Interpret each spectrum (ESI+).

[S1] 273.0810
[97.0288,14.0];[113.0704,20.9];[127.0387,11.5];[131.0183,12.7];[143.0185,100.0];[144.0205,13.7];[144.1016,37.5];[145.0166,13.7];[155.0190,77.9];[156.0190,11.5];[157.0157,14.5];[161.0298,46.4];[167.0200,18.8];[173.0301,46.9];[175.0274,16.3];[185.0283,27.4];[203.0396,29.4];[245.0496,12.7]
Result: Neutral losses: C2H4 to 245.0496. Observed at 0.2 min.

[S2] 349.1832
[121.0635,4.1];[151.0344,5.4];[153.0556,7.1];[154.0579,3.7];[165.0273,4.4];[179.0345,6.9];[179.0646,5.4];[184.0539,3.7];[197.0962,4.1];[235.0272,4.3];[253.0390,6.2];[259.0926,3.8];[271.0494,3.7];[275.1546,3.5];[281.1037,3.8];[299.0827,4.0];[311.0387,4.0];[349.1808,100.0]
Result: The ion is C14H30NaO8+. Another ion of the same compound would help confirm this. Observed at 3.3 min.

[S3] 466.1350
[106.0293,16.0] <C6H4NO+>;[107.0331,6.6];[124.0397,30.1] <C6H6NO2+>;[140.0454,6.0];[142.0258,6.0];[151.0400,7.3] <C8H7O3+>;[153.0554,6.5] <C8H9O3+>;[161.0575,5.6];[181.0492,100.0] <C9H9O4+>;[182.0535,13.8];[267.1206,7.6] <C14H19O5+ (C7H5NO6 lost)>;[268.0833,15.4] <C12H14NO6+ (C9H10O5 lost)>;[279.1225,12.2] <C15H19O5+ (C6H5NO6 lost)>;[281.1392,8.9] <C15H21O5+ (C6H3NO6 lost)>;[283.1139,7.8];[283.1530,15.5];[323.1123,7.3] <C16H19O7+ (C5H5NO4 lost)>;[409.1799,11.8]
Result: Ion formula probably C21H24NO11+. Estimated probability 0.73. Observed at 3.3 min.

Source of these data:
Sample origin: Homo sapiens
MS platform: maXis
Study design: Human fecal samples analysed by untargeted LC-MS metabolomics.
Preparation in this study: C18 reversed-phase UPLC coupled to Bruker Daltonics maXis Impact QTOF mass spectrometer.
Sample: method: C18 reversed-phase UPLC, Bruker maXis Impact QTOF; material: feces
Title: ONR - Human- QTOF
